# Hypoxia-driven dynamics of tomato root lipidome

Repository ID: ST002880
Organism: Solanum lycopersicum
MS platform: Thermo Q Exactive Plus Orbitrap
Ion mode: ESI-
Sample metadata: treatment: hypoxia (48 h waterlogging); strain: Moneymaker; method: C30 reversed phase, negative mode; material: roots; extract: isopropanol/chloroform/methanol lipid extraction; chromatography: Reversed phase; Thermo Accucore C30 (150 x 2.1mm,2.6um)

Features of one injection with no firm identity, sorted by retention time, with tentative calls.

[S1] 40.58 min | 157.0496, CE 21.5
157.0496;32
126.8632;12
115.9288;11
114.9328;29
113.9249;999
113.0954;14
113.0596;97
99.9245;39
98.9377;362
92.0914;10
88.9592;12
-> Likely inorganic or metal-containing ion. The spectrum may be mixed.

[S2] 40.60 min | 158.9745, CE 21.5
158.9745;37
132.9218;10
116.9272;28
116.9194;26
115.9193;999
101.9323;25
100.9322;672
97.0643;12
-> Likely inorganic or metal-containing ion.

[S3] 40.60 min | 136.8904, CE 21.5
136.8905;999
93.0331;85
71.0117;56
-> Likely inorganic or metal-containing ion. This scan alone may not settle the call.

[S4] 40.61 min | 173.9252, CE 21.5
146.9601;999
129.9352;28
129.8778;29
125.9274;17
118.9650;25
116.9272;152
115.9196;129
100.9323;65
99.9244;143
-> Likely inorganic or metal-containing ion.

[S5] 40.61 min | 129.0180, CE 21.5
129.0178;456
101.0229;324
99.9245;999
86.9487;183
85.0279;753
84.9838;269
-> Likely inorganic or metal-containing ion. The spectrum may be mixed.

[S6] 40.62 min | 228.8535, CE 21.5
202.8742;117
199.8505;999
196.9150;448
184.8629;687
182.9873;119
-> Likely inorganic or metal-containing ion. The spectrum may be mixed.

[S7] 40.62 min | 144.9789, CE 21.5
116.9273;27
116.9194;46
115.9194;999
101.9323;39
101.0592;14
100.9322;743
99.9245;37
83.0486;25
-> Likely inorganic or metal-containing ion. The spectrum may be mixed.

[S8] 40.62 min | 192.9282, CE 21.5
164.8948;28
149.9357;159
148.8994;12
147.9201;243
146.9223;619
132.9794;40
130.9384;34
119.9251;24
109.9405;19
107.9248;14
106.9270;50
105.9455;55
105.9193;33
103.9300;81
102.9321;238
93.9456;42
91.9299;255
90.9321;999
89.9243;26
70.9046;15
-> Likely inorganic or metal-containing ion.
